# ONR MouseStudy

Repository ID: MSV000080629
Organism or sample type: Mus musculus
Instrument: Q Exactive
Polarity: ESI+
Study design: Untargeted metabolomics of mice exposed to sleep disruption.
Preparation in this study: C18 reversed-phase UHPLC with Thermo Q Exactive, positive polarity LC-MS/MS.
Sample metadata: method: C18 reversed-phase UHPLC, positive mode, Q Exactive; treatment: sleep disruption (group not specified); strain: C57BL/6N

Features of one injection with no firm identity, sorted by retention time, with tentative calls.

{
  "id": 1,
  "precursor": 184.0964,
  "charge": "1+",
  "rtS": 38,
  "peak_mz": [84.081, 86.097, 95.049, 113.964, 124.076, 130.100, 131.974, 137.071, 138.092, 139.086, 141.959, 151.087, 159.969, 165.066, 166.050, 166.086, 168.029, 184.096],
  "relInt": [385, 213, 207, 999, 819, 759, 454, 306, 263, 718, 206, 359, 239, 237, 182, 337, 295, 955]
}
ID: Ion formula C9H14NO3+; adduct and structure open. Possibly formed in the source.

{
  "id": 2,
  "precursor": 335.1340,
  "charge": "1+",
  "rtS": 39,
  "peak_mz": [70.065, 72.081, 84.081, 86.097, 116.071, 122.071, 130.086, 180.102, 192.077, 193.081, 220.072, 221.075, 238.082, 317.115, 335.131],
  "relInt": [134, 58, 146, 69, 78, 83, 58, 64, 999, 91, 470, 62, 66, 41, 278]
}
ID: Fragments with one fitting formula: 122.071 C6H8N3+, 116.071 C5H10NO2+, 86.097 C5H12N+, 84.081 C5H10N+, 72.081 C4H10N+, 70.065 C4H8N+. Formula candidates: C15H19N4O5+, score 0.10.

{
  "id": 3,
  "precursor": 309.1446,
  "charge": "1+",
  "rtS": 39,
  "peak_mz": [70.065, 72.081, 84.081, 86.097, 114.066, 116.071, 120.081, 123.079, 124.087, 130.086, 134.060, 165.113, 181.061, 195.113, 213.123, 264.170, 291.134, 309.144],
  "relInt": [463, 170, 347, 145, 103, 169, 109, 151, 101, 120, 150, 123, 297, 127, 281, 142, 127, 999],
  "assignment": ["C4H8N+", "C4H10N+", "C5H10N+", "C5H12N+", "", "C5H10NO2+ (C10H11NO3 lost)", "C8H10N+ (C7H11NO5 lost)", "", "", "C6H12NO2+ (C9H9NO3 lost)", "C8H8NO+ (C7H13NO4 lost)", "", "C8H9N2O3+ (C7H12O2 lost)", "C10H15N2O2+ (C5H6O3 lost)", "C10H17N2O3+ (C5H4O2 lost)", "", "C15H19N2O4+ (H2O lost)", "C15H21N2O5+ precursor"]
}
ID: Best ion formula, uncertain: C15H21N2O5+. A better scan would help confirm this. (p = 0.79)

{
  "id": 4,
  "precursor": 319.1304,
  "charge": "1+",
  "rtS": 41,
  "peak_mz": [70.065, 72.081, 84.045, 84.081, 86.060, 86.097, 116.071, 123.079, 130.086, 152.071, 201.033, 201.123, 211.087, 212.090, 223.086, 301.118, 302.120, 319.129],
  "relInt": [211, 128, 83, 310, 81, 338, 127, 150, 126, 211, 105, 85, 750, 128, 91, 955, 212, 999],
  "assignment": ["C4H8N+", "C4H10N+", "C4H6NO+", "C5H10N+", "C4H8NO+", "C5H12N+", "C5H10NO2+", "", "C6H12NO2+ (C10H7NO3 lost)", "C8H10NO2+ (C8H9NO3 lost)", "", "", "C13H11N2O+ (C3H8O4 lost)", "", "C14H11N2O+ (C2H8O4 lost)", "C16H17N2O4+ (H2O lost)", "", "C16H19N2O5+ precursor"]
}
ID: C16H19N2O5+; most likely C16H18N2O5 as [M+H]+. No structure assigned. (p = 0.76).
Possible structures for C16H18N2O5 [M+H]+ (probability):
- 1-(9H-pyrido[3,4-b]indol-1-yl)pentane-1,2,3,4,5-pentol, OCC(O)C(O)C(O)C(O)c1nccc2c1[nH]c1ccccc12 (in silico) 11%
- OCc1cc2c([nH]c3ccccc32)c(C(O)C(O)C(O)CO)n1 6%
- 1-(1H-perimidin-2-yl)pentane-1,2,3,4,5-pentol, OCC(O)C(O)C(O)C(O)C1=Nc2cccc3cccc(c23)N1 4%
- not listed 79%

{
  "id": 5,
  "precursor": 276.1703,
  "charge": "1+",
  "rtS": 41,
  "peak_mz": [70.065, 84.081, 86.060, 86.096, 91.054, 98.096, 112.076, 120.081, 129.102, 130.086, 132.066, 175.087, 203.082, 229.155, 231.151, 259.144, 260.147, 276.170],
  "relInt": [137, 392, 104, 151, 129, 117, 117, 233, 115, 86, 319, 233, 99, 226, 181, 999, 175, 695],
  "assignment": ["C4H8N+", "C5H10N+ (C10H12N2O2 lost)", "C4H8NO+ (C11H14N2O lost)", "C5H12N+ (C10H10N2O2 lost)", "C7H7+ (C8H15N3O2 lost)", "C6H12N+ (C9H10N2O2 lost)", "C6H10NO+ (C9H12N2O lost)", "C8H10N+ (C7H12N2O2 lost)", "C6H13N2O+ (C9H9NO lost)", "C6H12NO2+ (C9H10N2 lost)", "", "C10H11N2O+ (C5H11NO lost)", "C11H11N2O2+ (C4H11N lost)", "", "", "C15H19N2O2+ (NH3 lost)", "", "C15H22N3O2+ precursor"]
}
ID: Best ion formula, uncertain: C15H22N3O2+. (p = 0.74)

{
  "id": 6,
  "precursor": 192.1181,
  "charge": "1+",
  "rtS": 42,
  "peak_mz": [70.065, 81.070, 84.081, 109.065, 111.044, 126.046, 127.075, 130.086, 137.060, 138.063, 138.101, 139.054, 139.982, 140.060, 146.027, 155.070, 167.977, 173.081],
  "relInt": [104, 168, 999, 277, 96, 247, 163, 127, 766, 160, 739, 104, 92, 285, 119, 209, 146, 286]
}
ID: Fragments with one fitting formula: 84.081 C5H10N+, 70.065 C4H8N+. Commonly read as 84.081 (lysine or pipecolate immonium), though other structures fit.

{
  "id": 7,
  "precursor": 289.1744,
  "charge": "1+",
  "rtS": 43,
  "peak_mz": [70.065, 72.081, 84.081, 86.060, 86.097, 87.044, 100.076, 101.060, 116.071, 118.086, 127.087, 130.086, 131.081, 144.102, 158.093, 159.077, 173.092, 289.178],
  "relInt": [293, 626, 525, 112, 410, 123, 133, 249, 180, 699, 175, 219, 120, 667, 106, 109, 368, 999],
  "assignment": ["C4H8N+", "C4H10N+", "C5H10N+", "C4H8NO+", "C5H12N+", "C4H7O2+", "C5H10NO+ (C8H15NO4 lost)", "C5H9O2+ (C8H16N2O3 lost)", "C5H10NO2+ (C8H15NO3 lost)", "C5H12NO2+ (C8H13NO3 lost)", "C6H11N2O+ (C7H14O4 lost)", "C6H12NO2+ (C7H13NO3 lost)", "C5H11N2O2+ (C8H14O3 lost)", "C7H14NO2+ (C6H11NO3 lost)", "", "C6H11N2O3+ (C7H14O2 lost)", "C7H13N2O3+ (C6H12O2 lost)", "C13H25N2O5+ precursor"]
}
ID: Best ion formula, uncertain: C13H25N2O5+. A better scan would help confirm this. (p = 0.54)

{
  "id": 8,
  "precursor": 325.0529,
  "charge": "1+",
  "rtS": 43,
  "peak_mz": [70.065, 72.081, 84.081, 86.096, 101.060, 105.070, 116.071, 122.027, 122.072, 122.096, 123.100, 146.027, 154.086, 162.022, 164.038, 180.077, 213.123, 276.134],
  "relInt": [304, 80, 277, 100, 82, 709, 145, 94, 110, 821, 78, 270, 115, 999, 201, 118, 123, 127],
  "assignment": ["C4H8N+", "C4H10N+", "C5H10N+", "C5H12N+", "C5H9O2+", "C8H9+", "C5H10NO2+", "C3H8NO2S+", "C8H10O+•", "C8H12N+", "", "C5H8NO2S+ (C5H9NO4S lost)", "C8H12NO2+ (C2H5NO4S2 lost)", "C5H8NO3S+ (C5H9NO3S lost)", "C5H10NO3S+ (C5H7NO3S lost)", "", "C10H17N2O3+ (O3S2 lost)", ""]
}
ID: [M+H]+ of C10H16N2O6S2; a weak lead is N,N'-Diacetyl-L-cystine, CC(=O)NC(CSSCC(NC(C)=O)C(=O)O)C(=O)O or something close to it. Likely class: Carboxylic acids and derivatives. (p = 0.58).
Possible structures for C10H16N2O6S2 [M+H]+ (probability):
- N,N'-Diacetyl-L-cystine, CC(=O)NC(CSSCC(NC(C)=O)C(=O)O)C(=O)O 45%
- CC(SSC(C)C(=O)NCC(=O)O)C(=O)NCC(=O)O 3%
- not listed 52%

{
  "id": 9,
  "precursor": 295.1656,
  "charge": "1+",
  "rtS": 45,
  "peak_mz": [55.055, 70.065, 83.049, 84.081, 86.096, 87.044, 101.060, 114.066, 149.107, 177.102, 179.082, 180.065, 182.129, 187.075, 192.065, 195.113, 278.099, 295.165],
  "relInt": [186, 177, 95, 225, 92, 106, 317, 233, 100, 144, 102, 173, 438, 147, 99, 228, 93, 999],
  "assignment": ["C4H7+", "C4H8N+", "C5H7O+", "C5H10N+", "C5H12N+", "C4H7O2+", "C5H9O2+ (C10H14N2O2 lost)", "", "C9H13N2+ (C6H10O4 lost)", "C10H13N2O+ (C5H10O3 lost)", "C9H11N2O2+ (C6H12O2 lost)", "C9H10NO3+ (C6H13NO lost)", "", "C12H11O2+ (C3H12N2O2 lost)", "C10H10NO3+ (C5H13NO lost)", "C10H15N2O2+ (C5H8O2 lost)", "", "C15H23N2O4+ precursor"]
}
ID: Best ion formula, uncertain: C15H23N2O4+. A better scan would help confirm this. (p = 0.60)

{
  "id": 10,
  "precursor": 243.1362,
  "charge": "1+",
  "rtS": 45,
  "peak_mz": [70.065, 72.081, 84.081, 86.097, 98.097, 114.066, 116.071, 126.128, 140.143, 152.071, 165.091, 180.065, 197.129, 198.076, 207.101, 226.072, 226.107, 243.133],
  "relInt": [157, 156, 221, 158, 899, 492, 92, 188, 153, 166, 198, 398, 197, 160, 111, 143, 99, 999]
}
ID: Fragments with one fitting formula: 140.143 C9H18N+, 126.128 C8H16N+, 98.097 C6H12N+, 86.097 C5H12N+, 84.081 C5H10N+, 72.081 C4H10N+, 70.065 C4H8N+. Commonly read as 86.097 (leucine or isoleucine immonium), 84.081 (lysine or pipecolate immonium), 70.065 (proline immonium), though other structures fit.

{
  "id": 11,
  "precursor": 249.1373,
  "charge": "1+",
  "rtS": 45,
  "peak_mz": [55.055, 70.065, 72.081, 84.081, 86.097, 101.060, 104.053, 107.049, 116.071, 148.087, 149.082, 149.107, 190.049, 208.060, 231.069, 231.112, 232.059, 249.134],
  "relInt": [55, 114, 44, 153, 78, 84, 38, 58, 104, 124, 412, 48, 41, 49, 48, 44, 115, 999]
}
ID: Fragments with one fitting formula: 149.107 C9H13N2+, 116.071 C5H10NO2+, 101.060 C5H9O2+, 86.097 C5H12N+, 84.081 C5H10N+, 72.081 C4H10N+, 70.065 C4H8N+, 55.055 C4H7+. Commonly read as 86.097 (leucine or isoleucine immonium), 84.081 (lysine or pipecolate immonium), 70.065 (proline immonium), though other structures fit.

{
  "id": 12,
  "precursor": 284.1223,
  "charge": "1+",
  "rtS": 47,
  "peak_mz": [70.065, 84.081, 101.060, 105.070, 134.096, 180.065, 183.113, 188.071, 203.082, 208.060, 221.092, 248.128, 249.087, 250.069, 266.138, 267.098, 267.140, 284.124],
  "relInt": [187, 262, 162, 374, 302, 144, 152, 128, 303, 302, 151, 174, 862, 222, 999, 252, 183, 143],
  "assignment": ["C4H8N+", "C5H10N+", "C5H9O2+ (C7H9N3O3 lost)", "C8H9+ (C4H9N3O5 lost)", "C9H12N+ (C3H6N2O5 lost)", "C9H10NO3+ (C3H8N2O2 lost)", "C9H15N2O2+ (C3H3NO3 lost)", "C11H10NO2+ (CH8N2O3 lost)", "C11H11N2O2+ (CH7NO3 lost)", "C10H10NO4+ (C2H8N2O lost)", "C11H13N2O3+ (CH5NO2 lost)", "", "C12H13N2O4+ (H2O + NH3 lost)", "", "", "C12H15N2O5+ (NH3 lost)", "", "C12H18N3O5+ precursor"]
}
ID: Best ion formula, uncertain: C12H18N3O5+. A better scan would help confirm this. (p = 0.88)

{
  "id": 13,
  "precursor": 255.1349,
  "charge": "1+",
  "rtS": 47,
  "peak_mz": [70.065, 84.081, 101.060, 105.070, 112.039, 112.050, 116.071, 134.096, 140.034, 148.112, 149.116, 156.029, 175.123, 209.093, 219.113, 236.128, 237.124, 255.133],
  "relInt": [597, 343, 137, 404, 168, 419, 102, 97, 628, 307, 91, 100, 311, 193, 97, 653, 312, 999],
  "assignment": ["C4H8N+ (C8H11NO4 lost)", "C5H10N+ (C7H9NO4 lost)", "C5H9O2+ (C7H10N2O2 lost)", "C8H9+ (C4H10N2O4 lost)", "C5H6NO2+ (C7H13NO2 lost)", "", "C5H10NO2+ (C7H9NO2 lost)", "C9H12N+ (C3H7NO4 lost)", "C6H6NO3+ (C6H13NO lost)", "C10H14N+ (C2H5NO4 lost)", "", "C6H6NO4+ (C6H13N lost)", "C11H15N2+ (CH4O4 lost)", "C10H13N2O3+ (C2H6O lost)", "C12H15N2O2+ (2 H2O lost)", "", "C12H17N2O3+ (H2O lost)", "C12H19N2O4+ precursor"]
}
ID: Best ion formula, uncertain: C12H19N2O4+. This ion alone may not settle the call. (p = 0.81)

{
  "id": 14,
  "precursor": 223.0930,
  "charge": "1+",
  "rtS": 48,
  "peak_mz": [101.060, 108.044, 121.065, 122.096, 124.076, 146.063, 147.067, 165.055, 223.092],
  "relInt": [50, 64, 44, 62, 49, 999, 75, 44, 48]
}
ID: Formula candidates: C8H19N2OS2+, score 0.22.

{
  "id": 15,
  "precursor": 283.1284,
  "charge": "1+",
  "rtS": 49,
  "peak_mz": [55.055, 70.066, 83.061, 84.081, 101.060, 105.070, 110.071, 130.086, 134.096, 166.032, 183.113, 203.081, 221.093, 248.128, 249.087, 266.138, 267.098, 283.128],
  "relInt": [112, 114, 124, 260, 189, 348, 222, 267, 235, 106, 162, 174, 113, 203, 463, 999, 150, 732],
  "assignment": ["C4H7+", "C4H8N+", "C4H7N2+", "C5H10N+ (C8H9NO5 lost)", "C5H9O2+ (C8H10N2O3 lost)", "C8H9+ (C5H10N2O5 lost)", "", "C6H12NO2+ (C7H7NO3 lost)", "C9H12N+ (C4H7NO5 lost)", "", "C9H15N2O2+ (C4H4O3 lost)", "C11H11N2O2+ (C2H8O3 lost)", "C11H13N2O3+ (C2H6O2 lost)", "", "C12H13N2O4+ (CH6O lost)", "", "C12H15N2O5+ (CH4 lost)", "C13H19N2O5+ precursor"]
}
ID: Best ion formula, uncertain: C13H19N2O5+. This spectrum alone may not be enough to confirm it. (p = 0.61)

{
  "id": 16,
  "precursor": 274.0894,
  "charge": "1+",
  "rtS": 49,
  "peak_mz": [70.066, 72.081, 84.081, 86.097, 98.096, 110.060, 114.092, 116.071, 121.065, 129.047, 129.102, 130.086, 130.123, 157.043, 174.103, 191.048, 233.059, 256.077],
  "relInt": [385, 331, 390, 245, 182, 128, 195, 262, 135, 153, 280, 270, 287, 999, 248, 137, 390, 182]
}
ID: Fragments with one fitting formula: 116.071 C5H10NO2+, 114.092 C6H12NO+, 86.097 C5H12N+, 84.081 C5H10N+, 72.081 C4H10N+, 70.066 C4H8N+. Commonly read as 86.097 (leucine or isoleucine immonium), 84.081 (lysine or pipecolate immonium), 70.066 (proline immonium), though other structures fit.

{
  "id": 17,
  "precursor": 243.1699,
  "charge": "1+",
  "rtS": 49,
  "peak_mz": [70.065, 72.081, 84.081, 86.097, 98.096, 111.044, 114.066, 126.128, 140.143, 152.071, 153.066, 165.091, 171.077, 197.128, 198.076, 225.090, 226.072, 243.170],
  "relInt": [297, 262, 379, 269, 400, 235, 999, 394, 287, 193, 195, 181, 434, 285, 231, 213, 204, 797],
  "assignment": ["C4H8N+ (C8H15NO3 lost)", "C4H10N+ (C8H13NO3 lost)", "C5H10N+ (C7H13NO3 lost)", "C5H12N+ (C7H11NO3 lost)", "C6H12N+ (C6H11NO3 lost)", "C6H7O2+ (C6H16N2O lost)", "", "C8H16N+ (C4H7NO3 lost)", "C9H18N+ (C3H5NO3 lost)", "", "", "C10H13O2+ (C2H10N2O lost)", "C7H11N2O3+ (C5H12 lost)", "C10H17N2O2+ (C2H6O lost)", "", "", "", "C12H23N2O3+ precursor"]
}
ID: C12H23N2O3+; most likely C12H22N2O3 as [M+H]+. No structure assigned. (p = 0.74)

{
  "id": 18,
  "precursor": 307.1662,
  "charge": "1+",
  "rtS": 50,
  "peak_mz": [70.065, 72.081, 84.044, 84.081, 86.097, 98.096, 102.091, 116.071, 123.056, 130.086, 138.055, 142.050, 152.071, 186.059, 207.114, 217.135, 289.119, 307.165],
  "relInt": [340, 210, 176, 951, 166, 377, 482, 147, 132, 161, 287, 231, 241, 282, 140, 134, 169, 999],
  "assignment": ["C4H8N+", "C4H10N+", "C4H6NO+", "C5H10N+", "C5H12N+", "C6H12N+", "C5H12NO+", "C5H10NO2+ (C11H13NO2 lost)", "C6H7N2O+ (C10H16O3 lost)", "C6H12NO2+ (C10H11NO2 lost)", "C7H8NO2+ (C9H15NO2 lost)", "C6H8NO3+ (C10H15NO lost)", "C8H10NO2+ (C8H13NO2 lost)", "", "", "", "", "C16H23N2O4+ precursor"]
}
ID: Best ion formula, uncertain: C16H23N2O4+. A better scan would help confirm this. (p = 0.87)

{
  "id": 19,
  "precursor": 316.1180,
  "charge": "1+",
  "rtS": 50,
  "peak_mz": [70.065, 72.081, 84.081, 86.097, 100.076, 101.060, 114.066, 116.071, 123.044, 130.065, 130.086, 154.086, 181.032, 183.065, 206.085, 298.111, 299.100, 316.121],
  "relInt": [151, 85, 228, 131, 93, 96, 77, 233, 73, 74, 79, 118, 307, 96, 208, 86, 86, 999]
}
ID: Fragments with one fitting formula: 154.086 C8H12NO2+, 130.065 C9H8N+, 116.071 C5H10NO2+, 114.066 C4H8N3O+, 101.060 C5H9O2+, 100.076 C5H10NO+, 86.097 C5H12N+, 84.081 C5H10N+, 72.081 C4H10N+, 70.065 C4H8N+. Commonly read as 130.065 (indole methylene), 86.097 (leucine or isoleucine immonium), 84.081 (lysine or pipecolate immonium), though other structures fit.

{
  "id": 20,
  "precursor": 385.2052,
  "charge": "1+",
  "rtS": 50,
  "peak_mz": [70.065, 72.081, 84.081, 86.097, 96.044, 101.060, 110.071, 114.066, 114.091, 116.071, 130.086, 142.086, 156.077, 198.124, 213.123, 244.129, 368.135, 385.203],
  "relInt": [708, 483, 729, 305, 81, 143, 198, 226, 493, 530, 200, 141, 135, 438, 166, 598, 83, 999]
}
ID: Fragments with one fitting formula: 116.071 C5H10NO2+, 96.044 C5H6NO+, 86.097 C5H12N+, 84.081 C5H10N+, 72.081 C4H10N+, 70.065 C4H8N+. Commonly read as 86.097 (leucine or isoleucine immonium), 84.081 (lysine or pipecolate immonium), 70.065 (proline immonium), though other structures fit.

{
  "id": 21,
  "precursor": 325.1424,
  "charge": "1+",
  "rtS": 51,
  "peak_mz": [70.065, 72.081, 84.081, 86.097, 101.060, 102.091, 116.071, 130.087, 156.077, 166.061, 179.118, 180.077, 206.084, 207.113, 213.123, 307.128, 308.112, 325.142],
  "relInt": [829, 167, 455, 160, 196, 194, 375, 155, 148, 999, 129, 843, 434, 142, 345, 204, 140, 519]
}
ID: Fragments with one fitting formula: 156.077 C6H10N3O2+, 130.087 C6H12NO2+, 116.071 C5H10NO2+, 101.060 C5H9O2+, 86.097 C5H12N+, 84.081 C5H10N+, 72.081 C4H10N+, 70.065 C4H8N+. Commonly read as 86.097 (leucine or isoleucine immonium), 84.081 (lysine or pipecolate immonium), 70.065 (proline immonium), though other structures fit. Formula candidates: C15H22ClN4O2+, score 0.16.

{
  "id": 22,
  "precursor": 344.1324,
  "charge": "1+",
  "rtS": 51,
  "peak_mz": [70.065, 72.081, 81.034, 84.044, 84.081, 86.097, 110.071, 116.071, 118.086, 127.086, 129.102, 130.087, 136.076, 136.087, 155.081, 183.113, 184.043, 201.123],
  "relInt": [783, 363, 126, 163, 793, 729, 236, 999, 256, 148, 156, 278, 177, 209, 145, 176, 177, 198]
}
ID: Fragments with one fitting formula: 136.087 C7H10N3+, 130.087 C6H12NO2+, 129.102 C6H13N2O+, 118.086 C5H12NO2+, 116.071 C5H10NO2+, 86.097 C5H12N+, 84.081 C5H10N+, 84.044 C4H6NO+, 81.034 C5H5O+, 72.081 C4H10N+, 70.065 C4H8N+. Commonly read as 86.097 (leucine or isoleucine immonium), 84.081 (lysine or pipecolate immonium), 84.044 (glutamate or glutamine fragment), though other structures fit.

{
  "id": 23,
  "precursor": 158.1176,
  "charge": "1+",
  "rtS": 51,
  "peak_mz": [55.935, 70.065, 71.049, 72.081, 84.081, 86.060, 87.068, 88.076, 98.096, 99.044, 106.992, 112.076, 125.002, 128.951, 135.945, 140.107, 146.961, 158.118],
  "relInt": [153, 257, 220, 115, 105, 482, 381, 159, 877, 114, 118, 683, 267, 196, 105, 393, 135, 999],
  "assignment": ["", "C4H8N+ (C4H8O2 lost)", "C4H7O+ (C4H9NO lost)", "C4H10N+ (C4H6O2 lost)", "C5H10N+ (C3H6O2 lost)", "C4H8NO+ (C4H8O lost)", "", "C4H10NO+ (C4H6O lost)", "C6H12N+ (C2H4O2 lost)", "C5H7O2+ (C3H9N lost)", "", "C6H10NO+ (C2H6O lost)", "", "", "", "C8H14NO+ (H2O lost)", "", "C8H16NO2+ precursor"]
}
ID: C8H16NO2+; most likely C8H15NO2 as [M+H]+. No structure assigned. (p = 0.74)

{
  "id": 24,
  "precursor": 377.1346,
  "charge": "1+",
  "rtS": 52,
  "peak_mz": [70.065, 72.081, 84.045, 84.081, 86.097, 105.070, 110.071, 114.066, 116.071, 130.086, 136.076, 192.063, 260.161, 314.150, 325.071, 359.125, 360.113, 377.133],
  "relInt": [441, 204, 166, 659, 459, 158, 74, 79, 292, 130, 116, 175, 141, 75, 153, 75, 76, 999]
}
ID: Neutral losses: H2O to 359.125. Fragments with one fitting formula: 136.076 C8H10NO+, 130.086 C6H12NO2+, 116.071 C5H10NO2+, 105.070 C8H9+, 86.097 C5H12N+, 84.081 C5H10N+, 84.045 C4H6NO+, 72.081 C4H10N+, 70.065 C4H8N+. Commonly read as 136.076 (tyrosine immonium), 86.097 (leucine or isoleucine immonium), 84.081 (lysine or pipecolate immonium), though other structures fit.

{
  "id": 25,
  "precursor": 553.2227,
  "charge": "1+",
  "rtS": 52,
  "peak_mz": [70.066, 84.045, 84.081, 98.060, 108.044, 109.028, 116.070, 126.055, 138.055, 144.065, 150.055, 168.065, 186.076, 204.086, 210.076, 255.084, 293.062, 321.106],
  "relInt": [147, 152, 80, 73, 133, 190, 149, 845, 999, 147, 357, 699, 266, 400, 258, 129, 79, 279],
  "assignment": ["C4H8N+", "C4H6NO+", "C5H10N+", "C5H8NO+", "C6H6NO+", "C6H5O2+", "C5H10NO2+", "C6H8NO2+", "C7H8NO2+", "C6H10NO3+", "C8H8NO2+", "C8H10NO3+", "C8H12NO4+", "C8H14NO5+", "C10H12NO4+", "", "C9H13N2O9+", "C12H19NO9+•"]
}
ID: C22H37N2O14+; most likely C22H36N2O14 as [M+H]+. No structure assigned. Likely class: Organooxygen compounds. (p = 0.79).
Possible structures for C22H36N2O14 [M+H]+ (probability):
- COC(=O)C(C)OC1C(NC(C)=O)C(O)OC(COC(C)=O)C1OC1OC(CO)C(O)C(O)C1NC(C)=O (in silico) 15%
- not listed 85%
